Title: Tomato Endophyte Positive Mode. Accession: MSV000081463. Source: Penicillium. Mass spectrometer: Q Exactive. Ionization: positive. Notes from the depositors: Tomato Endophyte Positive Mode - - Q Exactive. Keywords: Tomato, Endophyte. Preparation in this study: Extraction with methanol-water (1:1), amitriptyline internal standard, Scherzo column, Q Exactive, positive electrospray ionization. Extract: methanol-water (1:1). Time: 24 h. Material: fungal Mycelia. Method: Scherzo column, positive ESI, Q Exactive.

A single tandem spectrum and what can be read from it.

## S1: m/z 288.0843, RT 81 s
70.0656 100 C4H8N+
84.0444 5 C4H6NO+
84.0810 22 C5H10N+
86.0602 7 C4H8NO+
86.0966 16 C5H12N+
88.0760 6 C4H10NO+
104.1072 15 C5H14NO+
112.0869 15
116.0708 11 C5H10NO2+
127.0868 16
129.1024 13
130.0866 7 C6H12NO2+
132.0658 4 C5H10NO3+
155.0816 5
170.1293 18
175.1197 34
231.0990 4
270.0671 5
270.1571 4
271.1769 7
288.0841 34 C10H19KNO6+ (precursor)
Interpretation: Tentative composition C10H19KNO6+. This ion alone may not settle the call. Confidence 0.73.
